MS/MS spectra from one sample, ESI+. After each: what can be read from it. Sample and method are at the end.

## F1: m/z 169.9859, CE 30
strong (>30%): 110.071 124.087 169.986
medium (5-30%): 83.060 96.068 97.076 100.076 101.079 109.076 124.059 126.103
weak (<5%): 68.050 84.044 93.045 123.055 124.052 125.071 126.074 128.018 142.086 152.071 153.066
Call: Not annotated.

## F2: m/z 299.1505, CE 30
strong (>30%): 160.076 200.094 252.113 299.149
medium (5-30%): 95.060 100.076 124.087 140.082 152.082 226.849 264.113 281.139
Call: Formula candidates: C16H19N4O2+ 0.87. If right, neutral C16H18N4O2, [M+H]+. If C16H19N4O2+: fragment formulas: 281.139 C16H17N4O+, 264.113 C16H14N3O+, 252.113 C15H14N3O+, 160.076 C10H10NO+, 152.082 C7H10N3O+, 140.082 C6H10N3O+, 124.087 C6H10N3+, 100.076 C5H10NO+, 95.060 C5H7N2+. Precursor loses H2O to 281.139, H2O + NH3 to 264.113.

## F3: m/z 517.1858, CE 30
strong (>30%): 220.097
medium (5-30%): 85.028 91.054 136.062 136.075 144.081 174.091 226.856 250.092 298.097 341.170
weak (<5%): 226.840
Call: Formula candidates: C23H29N6O6S+ 0.11. Low-mass fragments fit 144.081 C10H10N+, 136.075 C8H10NO+, 136.062 C5H6N5+, 91.054 C7H7+, 85.028 C4H5O2+.

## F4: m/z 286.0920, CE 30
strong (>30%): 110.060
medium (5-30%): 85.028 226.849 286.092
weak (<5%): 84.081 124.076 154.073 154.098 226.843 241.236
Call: Tentative composition C12H16NO7+. Estimated probability 0.82.
Ranked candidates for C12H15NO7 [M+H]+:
Nc1ccc(OC2OC(C(=O)O)C(O)C(O)C2O)cc1 0.30
Nc1ccccc1OC1OC(C(=O)O)C(O)C(O)C1O 0.25
6-(3-aminophenoxy)-3,4,5-trihydroxyoxane-2-carboxylic acid, Nc1cccc(OC2OC(C(=O)O)C(O)C(O)C2O)c1 0.05
not listed 0.40
Fragment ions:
m/z 286.092 precursor
m/z 110.060 C6H8NO+
m/z 85.028 C4H5O2+

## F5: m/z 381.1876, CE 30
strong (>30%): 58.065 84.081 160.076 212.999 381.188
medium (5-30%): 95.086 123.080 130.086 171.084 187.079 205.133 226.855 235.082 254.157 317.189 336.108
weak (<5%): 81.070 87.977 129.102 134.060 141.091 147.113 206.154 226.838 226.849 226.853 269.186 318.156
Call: Formula candidates: C16H33N2O4S2+ 0.47. Low-mass fragments fit 130.086 C6H12NO2+, 123.080 C8H11O+, 95.086 C7H11+, 84.081 C5H10N+, 58.065 C3H8N+.

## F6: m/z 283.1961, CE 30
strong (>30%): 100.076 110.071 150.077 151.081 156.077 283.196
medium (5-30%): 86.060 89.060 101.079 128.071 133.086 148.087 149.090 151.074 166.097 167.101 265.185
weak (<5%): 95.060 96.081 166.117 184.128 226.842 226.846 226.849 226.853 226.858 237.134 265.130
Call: Composition C13H24N5O2+; not identified further. The selected precursor is its M+1 isotope peak. Estimated probability 0.91.

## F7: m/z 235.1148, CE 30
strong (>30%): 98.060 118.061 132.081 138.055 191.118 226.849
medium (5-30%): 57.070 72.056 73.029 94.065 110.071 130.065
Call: Possibly a dimer of the ion at 118.061. Low-mass fragments fit 138.055 C7H8NO2+, 110.071 C5H8N3+, 98.060 C5H8NO+, 94.065 C6H8N+, 72.056 C2H6N3+, 57.070 C4H9+.

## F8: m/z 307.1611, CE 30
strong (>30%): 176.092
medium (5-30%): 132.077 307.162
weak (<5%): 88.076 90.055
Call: Formula candidates: C11H23N4O6+ 0.67. If right, neutral C11H22N4O6, [M+H]+. If C11H23N4O6+: main product ions: 176.092 C7H14NO4+, 132.077 C4H10N3O2+.

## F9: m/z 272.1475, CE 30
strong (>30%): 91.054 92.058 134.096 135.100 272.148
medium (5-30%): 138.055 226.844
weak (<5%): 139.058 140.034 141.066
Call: Likely formula C16H18N2O2 ([M+H]+, ion C16H19N2O2+). The selected precursor is its M+1 isotope peak. Estimated probability 0.74.

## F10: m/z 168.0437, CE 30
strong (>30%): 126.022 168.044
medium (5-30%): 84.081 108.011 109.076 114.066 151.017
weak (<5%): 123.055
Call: Tentatively 2-carbamimidamidoethanesulfonic acid, N=C(N)NCCS(=O)(=O)O (C3H9N3O3S, [M+H]+).

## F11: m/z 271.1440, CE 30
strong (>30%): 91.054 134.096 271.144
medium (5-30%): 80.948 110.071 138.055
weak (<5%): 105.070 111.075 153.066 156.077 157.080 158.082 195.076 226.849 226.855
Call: Likely formula C16H18N2O2 ([M+H]+, ion C16H19N2O2+). Estimated probability 0.79.
Ranked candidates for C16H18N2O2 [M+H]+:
4-[2-(benzylamino)ethoxy]benzamide, NC(=O)c1ccc(OCCNCc2ccccc2)cc1 0.13
not listed 0.87
Fragment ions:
m/z 271.144 precursor
m/z 138.055 C7H8NO2+
m/z 134.096 C9H12N+
m/z 91.054 C7H7+

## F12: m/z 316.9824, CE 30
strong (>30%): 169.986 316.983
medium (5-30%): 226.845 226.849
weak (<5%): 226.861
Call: Likely inorganic or metal-containing ion. Estimated probability 0.65.

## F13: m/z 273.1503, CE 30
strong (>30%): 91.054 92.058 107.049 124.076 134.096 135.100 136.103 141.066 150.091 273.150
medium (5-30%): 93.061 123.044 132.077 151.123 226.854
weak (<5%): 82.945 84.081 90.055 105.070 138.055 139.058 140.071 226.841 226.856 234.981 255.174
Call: Low-mass fragments fit 123.044 C7H7O2+, 107.049 C7H7O+, 91.054 C7H7+.

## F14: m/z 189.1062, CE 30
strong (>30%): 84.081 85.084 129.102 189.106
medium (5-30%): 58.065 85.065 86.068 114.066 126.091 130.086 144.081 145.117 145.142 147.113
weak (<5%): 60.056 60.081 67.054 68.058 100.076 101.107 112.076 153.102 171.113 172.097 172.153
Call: Composition C7H14N3O3+; not identified further. The selected precursor is its M+1 isotope peak. Estimated probability 0.92.

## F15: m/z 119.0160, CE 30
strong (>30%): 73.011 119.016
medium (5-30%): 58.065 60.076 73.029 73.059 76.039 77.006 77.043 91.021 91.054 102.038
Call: Tentative composition C4H7O2S+. Estimated probability 0.69.
Fragment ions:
m/z 119.016 precursor
m/z 91.021 C3H7OS+
m/z 77.006 C2H5OS+
m/z 73.029 C3H5O2+
m/z 73.011 C3H5S+
